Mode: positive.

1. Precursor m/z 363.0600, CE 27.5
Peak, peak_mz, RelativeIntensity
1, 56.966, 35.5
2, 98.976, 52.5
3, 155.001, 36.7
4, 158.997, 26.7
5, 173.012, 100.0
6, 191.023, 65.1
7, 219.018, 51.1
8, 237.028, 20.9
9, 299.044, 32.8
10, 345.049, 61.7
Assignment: Reads as metal adduct ion. Confidence 0.55.

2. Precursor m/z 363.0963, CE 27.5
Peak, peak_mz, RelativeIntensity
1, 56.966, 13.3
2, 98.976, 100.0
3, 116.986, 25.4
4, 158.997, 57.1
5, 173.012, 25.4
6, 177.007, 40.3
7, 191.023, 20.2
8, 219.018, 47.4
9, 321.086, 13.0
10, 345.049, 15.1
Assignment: Likely calcium adduct ion: CaC13H23O9+. Confidence 0.58.

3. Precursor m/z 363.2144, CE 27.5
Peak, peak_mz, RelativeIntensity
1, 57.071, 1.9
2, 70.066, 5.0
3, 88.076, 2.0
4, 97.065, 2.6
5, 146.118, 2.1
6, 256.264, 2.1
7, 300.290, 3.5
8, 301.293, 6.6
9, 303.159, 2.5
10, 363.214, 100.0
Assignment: Low-mass fragments fit 146.118 C7H16NO2+, 97.065 C6H9O+.

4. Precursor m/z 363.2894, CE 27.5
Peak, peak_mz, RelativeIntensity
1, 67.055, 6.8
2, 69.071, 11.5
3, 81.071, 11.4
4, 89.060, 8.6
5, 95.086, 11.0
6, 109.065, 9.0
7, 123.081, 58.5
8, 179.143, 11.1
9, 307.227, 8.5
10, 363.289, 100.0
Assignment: Tentatively methyl 11-(3,4-dimethyl-5-pentylfuran-2-yl)undec-10-enoate, CCCCCc1oc(C=CCCCCCCCCC(=O)OC)c(C)c1C or a related isomer (C23H38O3, [M+H]+). Class: Fatty Acyls. Confidence 0.54.
Structure candidates for C23H38O3 [M+H]+, most likely first: 54% methyl 11-(3,4-dimethyl-5-pentylfuran-2-yl)undec-10-enoate, CCCCCc1oc(C=CCCCCCCCCC(=O)OC)c(C)c1C | 46% other
Assigned peaks: 67.055 C5H7+ | 69.071 C5H9+ | 81.071 C6H9+ | 95.086 C7H11+ | 109.065 C7H9O+ | 123.081 C8H11O+ | 179.143 C12H19O+ (C11H20O2 lost) | 307.227 C19H31O3+ (C4H8 lost) | 363.289 C23H39O3+ (precursor)

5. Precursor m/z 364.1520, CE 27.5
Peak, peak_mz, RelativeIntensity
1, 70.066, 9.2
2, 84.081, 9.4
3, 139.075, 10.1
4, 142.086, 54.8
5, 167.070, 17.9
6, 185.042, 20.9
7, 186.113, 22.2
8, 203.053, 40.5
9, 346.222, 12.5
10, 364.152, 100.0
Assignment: Likely formula C20H23NO4 ([M+Na]+, ion C20H23NNaO4+). Confidence 0.80.
Assigned peaks: 70.066 C4H8N+ | 84.081 C5H10N+ | 139.075 C8H11O2+ | 142.086 C7H12NO2+ | 167.070 C9H11O3+ (C11H12NNaO lost) | 186.113 C9H16NO3+ (C11H7NaO lost) | 364.152 C20H23NNaO4+ (precursor)

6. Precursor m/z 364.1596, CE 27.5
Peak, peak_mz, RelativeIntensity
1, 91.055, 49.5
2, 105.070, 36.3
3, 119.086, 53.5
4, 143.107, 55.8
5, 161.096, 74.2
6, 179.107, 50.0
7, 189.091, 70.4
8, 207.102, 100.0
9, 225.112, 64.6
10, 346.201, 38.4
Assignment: Tentative formulas, best first: C15H26NO9+, score 0.56. If C15H26NO9+: peaks explained: 225.112 C12H17O4+, 207.102 C12H15O3+, 189.091 C12H13O2+, 179.107 C11H15O2+, 161.096 C11H13O+, 143.107 C8H15O2+, 119.086 C9H11+, 105.070 C8H9+, 91.055 C7H7+.

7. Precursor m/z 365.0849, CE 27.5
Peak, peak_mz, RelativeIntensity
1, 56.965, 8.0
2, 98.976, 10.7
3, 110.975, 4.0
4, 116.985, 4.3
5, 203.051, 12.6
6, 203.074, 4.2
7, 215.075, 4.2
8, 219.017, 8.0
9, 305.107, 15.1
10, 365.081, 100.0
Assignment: No confident match or formula.

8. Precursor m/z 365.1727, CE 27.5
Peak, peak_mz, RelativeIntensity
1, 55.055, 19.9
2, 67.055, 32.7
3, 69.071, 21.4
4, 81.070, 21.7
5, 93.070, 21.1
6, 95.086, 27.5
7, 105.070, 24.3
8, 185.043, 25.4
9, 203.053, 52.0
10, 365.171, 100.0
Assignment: Low-mass fragments fit 105.070 C8H9+, 95.086 C7H11+, 93.070 C7H9+, 81.070 C6H9+.

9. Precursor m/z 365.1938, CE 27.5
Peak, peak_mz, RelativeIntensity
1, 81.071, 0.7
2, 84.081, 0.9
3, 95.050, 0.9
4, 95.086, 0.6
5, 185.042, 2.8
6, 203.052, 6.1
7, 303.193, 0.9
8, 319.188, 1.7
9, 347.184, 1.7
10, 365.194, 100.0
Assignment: Neutral losses: H2O to 347.184, CH2O2 to 319.188. Low-mass fragments fit 95.086 C7H11+, 84.081 C5H10N+.

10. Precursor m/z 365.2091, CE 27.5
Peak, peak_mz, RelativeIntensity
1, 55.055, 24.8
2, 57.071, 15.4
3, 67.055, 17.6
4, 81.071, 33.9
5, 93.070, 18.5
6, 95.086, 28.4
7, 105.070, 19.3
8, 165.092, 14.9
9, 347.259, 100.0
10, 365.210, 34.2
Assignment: Low-mass fragments fit 165.092 C10H13O2+, 105.070 C8H9+, 95.086 C7H11+, 93.070 C7H9+.

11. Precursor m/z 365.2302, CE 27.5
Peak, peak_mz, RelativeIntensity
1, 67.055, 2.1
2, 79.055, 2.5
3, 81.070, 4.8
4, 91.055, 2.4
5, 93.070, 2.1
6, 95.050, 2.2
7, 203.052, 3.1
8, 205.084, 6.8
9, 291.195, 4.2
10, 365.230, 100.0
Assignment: Low-mass fragments fit 95.050 C6H7O+, 93.070 C7H9+, 81.070 C6H9+.

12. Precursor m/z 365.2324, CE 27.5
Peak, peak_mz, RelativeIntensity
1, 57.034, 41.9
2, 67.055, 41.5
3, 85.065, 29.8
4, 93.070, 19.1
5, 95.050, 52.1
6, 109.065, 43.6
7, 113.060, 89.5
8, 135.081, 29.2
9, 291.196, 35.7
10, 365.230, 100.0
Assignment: Tentative formulas, best first: C21H33O5+, score 0.73. If C21H33O5+: peaks explained: 291.196 C18H27O3+, 135.081 C9H11O+, 113.060 C6H9O2+, 109.065 C7H9O+, 95.050 C6H7O+, 93.070 C7H9+, 85.065 C5H9O+, 67.055 C5H7+, 57.034 C3H5O+.

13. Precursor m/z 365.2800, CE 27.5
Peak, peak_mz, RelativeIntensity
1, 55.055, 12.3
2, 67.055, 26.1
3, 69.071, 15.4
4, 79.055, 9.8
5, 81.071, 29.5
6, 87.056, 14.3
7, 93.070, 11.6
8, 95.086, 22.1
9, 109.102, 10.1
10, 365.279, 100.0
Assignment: Likely formula C21H36N2O3 ([M+H]+, ion C21H37N2O3+). Confidence 0.84.
Structure candidates for C21H36N2O3 [M+H]+, most likely first: 14% CCC=CCC=CCC=CCCCCCCCNC(CC(N)=O)C(=O)O (in silico) | 86% other
Assigned peaks: 55.055 C4H7+ | 67.055 C5H7+ | 69.071 C5H9+ | 79.055 C6H7+ | 81.071 C6H9+ | 87.056 C3H7N2O+ | 93.070 C7H9+ | 95.086 C7H11+ | 109.102 C8H13+ | 365.279 C21H37N2O3+ (precursor)

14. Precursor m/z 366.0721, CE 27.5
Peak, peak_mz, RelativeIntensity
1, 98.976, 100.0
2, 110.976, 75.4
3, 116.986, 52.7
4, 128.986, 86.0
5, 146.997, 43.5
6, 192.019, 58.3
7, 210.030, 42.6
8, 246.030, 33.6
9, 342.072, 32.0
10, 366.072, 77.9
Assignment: No confident match or formula.

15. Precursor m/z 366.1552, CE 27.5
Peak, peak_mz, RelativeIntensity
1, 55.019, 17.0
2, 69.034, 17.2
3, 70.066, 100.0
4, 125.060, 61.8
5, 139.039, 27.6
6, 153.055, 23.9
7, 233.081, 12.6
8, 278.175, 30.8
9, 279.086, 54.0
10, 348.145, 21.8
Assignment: Neutral losses: H2O to 348.145. Low-mass fragments fit 153.055 C8H9O3+, 139.039 C7H7O3+, 125.060 C7H9O2+.

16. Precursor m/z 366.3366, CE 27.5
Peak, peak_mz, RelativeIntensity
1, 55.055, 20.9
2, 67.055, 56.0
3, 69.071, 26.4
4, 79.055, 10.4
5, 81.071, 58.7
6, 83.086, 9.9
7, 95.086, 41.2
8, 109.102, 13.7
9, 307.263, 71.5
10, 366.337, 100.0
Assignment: Tentatively the lipid FA 18:2 ester of choline (C23H44NO2, [M]+). Confidence 0.65.
Assigned peaks: 55.055 C4H7+ | 67.055 C5H7+ | 69.071 C5H9+ | 79.055 C6H7+ | 81.071 C6H9+ | 83.086 C6H11+ | 95.086 C7H11+ | 109.102 C8H13+ | 307.263 C20H35O2+ (C3H9N lost) | 366.337 C23H44NO2+ (precursor)

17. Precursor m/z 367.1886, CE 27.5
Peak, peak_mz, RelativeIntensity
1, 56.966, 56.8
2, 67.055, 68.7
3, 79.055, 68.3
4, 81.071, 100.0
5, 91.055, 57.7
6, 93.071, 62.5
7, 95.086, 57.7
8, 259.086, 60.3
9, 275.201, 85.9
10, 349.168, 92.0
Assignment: Low-mass fragments fit 95.086 C7H11+, 91.055 C7H7+. Possible markers: 91.055 (benzyl or tropylium).

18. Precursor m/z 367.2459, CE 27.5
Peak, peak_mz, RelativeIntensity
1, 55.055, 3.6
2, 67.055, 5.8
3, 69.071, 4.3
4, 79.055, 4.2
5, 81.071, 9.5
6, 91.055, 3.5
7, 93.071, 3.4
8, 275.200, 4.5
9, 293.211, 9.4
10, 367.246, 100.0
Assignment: Low-mass fragments fit 91.055 C7H7+. Possible markers: 91.055 (benzyl or tropylium).

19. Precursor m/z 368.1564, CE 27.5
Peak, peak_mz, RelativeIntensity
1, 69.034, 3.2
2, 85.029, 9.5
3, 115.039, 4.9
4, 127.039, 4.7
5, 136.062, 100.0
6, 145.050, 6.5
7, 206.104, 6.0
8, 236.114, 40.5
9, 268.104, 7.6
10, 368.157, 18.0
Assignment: Likely formula C15H21N5O6 ([M+H]+, ion C15H22N5O6+). Class: Purine nucleosides. Confidence 0.84.
Structure candidates for C15H21N5O6 [M+H]+, most likely first: 8% OCC1OC(n2cnc3c(NC4CCC(O)C4O)ncnc32)C(O)C1O (in silico) | 3% 5'-(3''-deoxy-ribofuranosyl)-3'-deoxyadenosine, Nc1ncnc2c1ncn2C1OC(COC2OC(CO)CC2O)CC1O | 89% other
Assigned peaks: 85.029 C4H5O2+ | 115.039 C5H7O3+ | 127.039 C6H7O3+ | 136.062 C5H6N5+ | 145.050 C6H9O4+ | 206.104 C9H12N5O+ (C6H10O5 lost) | 236.114 C10H14N5O2+ (C5H8O4 lost) | 268.104 C10H14N5O4+ (C5H8O2 lost) | 368.157 C15H22N5O6+ (precursor)

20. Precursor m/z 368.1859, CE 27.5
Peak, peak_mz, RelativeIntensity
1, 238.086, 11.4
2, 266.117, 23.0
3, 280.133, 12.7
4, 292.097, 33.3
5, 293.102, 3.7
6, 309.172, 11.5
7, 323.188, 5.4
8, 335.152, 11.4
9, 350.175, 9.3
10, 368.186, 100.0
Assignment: Likely formula C22H25NO4 ([M+H]+, ion C22H26NO4+). Confidence 0.87.
Assigned peaks: 238.086 C15H12NO2+ (C7H14O2 lost) | 266.117 C17H16NO2+ (C5H10O2 lost) | 280.133 C18H18NO2+ (C4H8O2 lost) | 309.172 C20H23NO2+• | 323.188 C21H25NO2+• | 335.152 C21H21NO3+• | 350.175 C22H24NO3+ (H2O lost) | 368.186 C22H26NO4+ (precursor)

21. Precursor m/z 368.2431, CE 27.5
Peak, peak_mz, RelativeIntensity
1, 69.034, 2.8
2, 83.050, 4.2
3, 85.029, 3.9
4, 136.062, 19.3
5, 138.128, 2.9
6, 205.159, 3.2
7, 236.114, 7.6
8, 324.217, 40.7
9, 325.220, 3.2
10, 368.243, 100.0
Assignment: Ion formula probably C20H34NO5+. Confidence 0.77.
Assigned peaks: 69.034 C4H5O+ | 83.050 C5H7O+ | 85.029 C4H5O2+ | 138.128 C9H16N+ | 205.159 C14H21O+ (C6H13NO4 lost) | 324.217 C18H30NO4+ (C2H4O lost) | 368.243 C20H34NO5+ (precursor)

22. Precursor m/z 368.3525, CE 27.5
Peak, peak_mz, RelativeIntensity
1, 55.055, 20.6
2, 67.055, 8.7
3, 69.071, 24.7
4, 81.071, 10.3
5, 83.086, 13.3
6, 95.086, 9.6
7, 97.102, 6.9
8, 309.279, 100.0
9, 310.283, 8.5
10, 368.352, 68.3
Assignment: Tentatively the lipid FA 18:1 ester of choline (C23H46NO2, [M]+). Confidence 0.63.
Assigned peaks: 55.055 C4H7+ | 67.055 C5H7+ | 69.071 C5H9+ | 81.071 C6H9+ | 83.086 C6H11+ | 95.086 C7H11+ | 97.102 C7H13+ | 309.279 C20H37O2+ (C3H9N lost) | 368.352 C23H46NO2+ (precursor)

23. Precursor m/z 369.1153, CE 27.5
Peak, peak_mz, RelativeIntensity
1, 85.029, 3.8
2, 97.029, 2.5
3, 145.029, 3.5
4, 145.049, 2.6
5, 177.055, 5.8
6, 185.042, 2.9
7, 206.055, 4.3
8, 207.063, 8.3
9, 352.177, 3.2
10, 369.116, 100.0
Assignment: Neutral losses: C6H10O5 to 207.063. Low-mass fragments fit 145.049 C6H9O4+, 97.029 C5H5O2+.

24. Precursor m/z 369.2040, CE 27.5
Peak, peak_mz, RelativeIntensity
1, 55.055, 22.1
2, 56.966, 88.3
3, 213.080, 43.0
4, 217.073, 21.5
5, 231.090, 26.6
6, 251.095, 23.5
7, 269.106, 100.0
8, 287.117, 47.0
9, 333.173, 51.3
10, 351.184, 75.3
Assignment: Reads as metal adduct ion. Confidence 0.53.

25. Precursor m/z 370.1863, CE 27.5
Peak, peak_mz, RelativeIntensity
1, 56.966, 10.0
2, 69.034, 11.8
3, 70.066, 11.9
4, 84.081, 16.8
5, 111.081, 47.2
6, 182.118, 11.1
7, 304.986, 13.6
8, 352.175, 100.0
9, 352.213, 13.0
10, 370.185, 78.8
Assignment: Ion formula probably C18H28NO7+. Confidence 0.85.
Assigned peaks: 69.034 C4H5O+ | 70.066 C4H8N+ | 84.081 C5H10N+ | 111.081 C7H11O+ | 182.118 C10H16NO2+ (C8H12O5 lost) | 352.175 C18H26NO6+ (H2O lost) | 370.185 C18H28NO7+ (precursor)

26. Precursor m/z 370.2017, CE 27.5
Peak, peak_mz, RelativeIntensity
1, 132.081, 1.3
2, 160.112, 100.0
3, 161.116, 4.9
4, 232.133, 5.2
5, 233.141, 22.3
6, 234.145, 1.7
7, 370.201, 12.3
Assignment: Ion formula probably C22H28NO4+. Confidence 0.51.
Assigned peaks: 160.112 C11H14N+ | 232.133 C14H18NO2+ (C8H10O2 lost) | 233.141 C14H19NO2+• | 370.201 C22H28NO4+ (precursor)

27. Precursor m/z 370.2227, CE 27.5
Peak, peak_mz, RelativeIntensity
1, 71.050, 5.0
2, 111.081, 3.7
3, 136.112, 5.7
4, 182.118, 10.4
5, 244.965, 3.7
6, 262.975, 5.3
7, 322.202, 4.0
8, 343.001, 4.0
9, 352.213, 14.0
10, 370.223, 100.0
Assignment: Ion formula probably C19H32NO6+. Confidence 0.84.
Assigned peaks: 71.050 C4H7O+ | 111.081 C7H11O+ | 136.112 C9H14N+ | 182.118 C10H16NO2+ (C9H16O4 lost) | 322.202 C18H28NO4+ (CH4O2 lost) | 352.213 C19H30NO5+ (H2O lost) | 370.223 C19H32NO6+ (precursor)

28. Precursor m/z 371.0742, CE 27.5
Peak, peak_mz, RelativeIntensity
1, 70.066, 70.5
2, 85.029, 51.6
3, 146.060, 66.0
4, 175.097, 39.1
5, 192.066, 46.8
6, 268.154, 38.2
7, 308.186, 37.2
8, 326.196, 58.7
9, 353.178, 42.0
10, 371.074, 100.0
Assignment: Low-mass fragments fit 85.029 C4H5O2+.

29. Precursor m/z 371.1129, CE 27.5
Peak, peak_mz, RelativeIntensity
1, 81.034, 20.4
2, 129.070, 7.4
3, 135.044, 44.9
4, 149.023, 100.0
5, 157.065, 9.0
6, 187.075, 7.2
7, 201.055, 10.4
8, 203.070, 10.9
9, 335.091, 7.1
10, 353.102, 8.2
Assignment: Tentatively OC1OCC2C(c3ccc4c(c3)OCO4)OC(c3ccc4c(c3)OCO4)C12 or a related isomer (C20H18O7, [M+H]+). Confidence 0.51.
Structure candidates for C20H18O7 [M+H]+, most likely first: 15% Sesaminone, O=C(c1ccc2c(c1)OCO2)C1COC(c2ccc3c(c2)OCO3)C1CO | 9% 4-Hydroxysesamin, OC1OC(c2ccc3c(c2)OCO3)C2COC(c3ccc4c(c3)OCO4)C12 | 7% paulownin, OC12COC(c3ccc4c(c3)OCO4)C1COC2c1ccc2c(c1)OCO2 | 3% OC1OCC2C(c3ccc4c(c3)OCO4)OC(c3ccc4c(c3)OCO4)C12 | 3% OC1(c2ccc3c(c2)OCO3)OCC2C(c3ccc4c(c3)OCO4)OCC21 (in silico) | 63% other
Assigned peaks: 81.034 C5H5O+ | 129.070 C10H9+ | 135.044 C8H7O2+ | 149.023 C8H5O3+ | 157.065 C11H9O+ | 187.075 C12H11O2+ (C8H8O5 lost) | 201.055 C12H9O3+ (C8H10O4 lost) | 203.070 C12H11O3+ (C8H8O4 lost) | 335.091 C20H15O5+ (2 H2O lost) | 353.102 C20H17O6+ (H2O lost)

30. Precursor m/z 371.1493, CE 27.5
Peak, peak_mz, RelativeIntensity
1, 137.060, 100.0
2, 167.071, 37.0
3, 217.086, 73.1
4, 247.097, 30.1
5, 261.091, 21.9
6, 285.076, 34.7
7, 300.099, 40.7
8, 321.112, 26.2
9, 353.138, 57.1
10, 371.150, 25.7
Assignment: Tentatively Medioresil, COc1cc(C2OCC3C(c4cc(OC)c(O)c(OC)c4)OCC23)ccc1O (C21H24O7, [M+H-H2O]+). Confidence 0.52.
Structure candidates for C21H24O7 [M+H-H2O]+, most likely first: 52% Medioresil, COc1cc(C2OCC3C(c4cc(OC)c(O)c(OC)c4)OCC23)ccc1O | 48% other
Assigned peaks: 137.060 C8H9O2+ | 167.071 C9H11O3+ | 217.086 C13H13O3+ (C8H10O3 lost) | 247.097 C14H15O4+ (C7H8O2 lost) | 261.091 C18H13O2+ (C3H10O4 lost) | 285.076 C16H13O5+ (C5H10O lost) | 300.099 C17H16O5+• | 321.112 C20H17O4+ (CH6O2 lost) | 353.138 C21H21O5+ (H2O lost) | 371.150 C21H23O6+ (precursor)

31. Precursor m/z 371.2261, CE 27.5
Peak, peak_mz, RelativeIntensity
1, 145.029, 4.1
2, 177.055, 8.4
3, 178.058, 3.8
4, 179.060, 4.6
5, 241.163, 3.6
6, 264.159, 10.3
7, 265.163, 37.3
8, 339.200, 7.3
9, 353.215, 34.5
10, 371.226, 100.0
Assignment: Neutral losses: H2O to 353.215, CH4O to 339.200. Tentative formulas, best first: C15H32N4NaO5+, score 0.12.

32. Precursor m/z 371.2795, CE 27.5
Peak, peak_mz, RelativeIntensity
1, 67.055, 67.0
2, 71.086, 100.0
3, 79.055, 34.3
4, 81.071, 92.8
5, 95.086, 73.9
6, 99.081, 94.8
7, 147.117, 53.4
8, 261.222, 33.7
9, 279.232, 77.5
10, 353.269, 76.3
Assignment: Tentatively the lipid MG 18:2;O (C21H38O5, [M+H]+). Confidence 0.70.
Assigned peaks: 67.055 C5H7+ | 71.086 C5H11+ | 79.055 C6H7+ | 81.071 C6H9+ | 95.086 C7H11+ | 99.081 C6H11O+ | 147.117 C11H15+ | 261.222 C18H29O+ (C3H10O4 lost) | 279.232 C18H31O2+ (C3H8O3 lost) | 353.269 C21H37O4+ (H2O lost)

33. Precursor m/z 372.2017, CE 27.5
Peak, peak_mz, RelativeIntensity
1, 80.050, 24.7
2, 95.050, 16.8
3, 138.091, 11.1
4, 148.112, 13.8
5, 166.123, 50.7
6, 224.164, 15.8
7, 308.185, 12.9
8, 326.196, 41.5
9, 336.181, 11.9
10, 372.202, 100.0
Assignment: Likely formula C18H29NO7 ([M+H]+, ion C18H30NO7+). Confidence 0.88.
Assigned peaks: 80.050 C5H6N+ | 95.050 C6H7O+ | 138.091 C8H12NO+ | 148.112 C10H14N+ | 166.123 C10H16NO+ | 224.164 C13H22NO2+ (C5H8O5 lost) | 308.185 C17H26NO4+ (CH2O2 + H2O lost) | 326.196 C17H28NO5+ (CH2O2 lost) | 336.181 C18H26NO5+ (2 H2O lost) | 372.202 C18H30NO7+ (precursor)

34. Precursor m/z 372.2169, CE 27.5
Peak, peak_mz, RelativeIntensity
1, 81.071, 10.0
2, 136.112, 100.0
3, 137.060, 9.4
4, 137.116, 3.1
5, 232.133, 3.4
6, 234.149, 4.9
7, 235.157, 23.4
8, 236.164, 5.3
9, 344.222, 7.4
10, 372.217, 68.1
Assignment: Ion formula probably C22H30NO4+. Confidence 0.89.
Assigned peaks: 81.071 C6H9+ | 136.112 C9H14N+ | 137.060 C8H9O2+ | 234.149 C14H20NO2+ (C8H10O2 lost) | 235.157 C14H21NO2+• | 344.222 C21H30NO3+ (CO lost) | 372.217 C22H30NO4+ (precursor)

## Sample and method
Species named by the depositors: Stemona japonica
MS platform: Q Exactive
Title: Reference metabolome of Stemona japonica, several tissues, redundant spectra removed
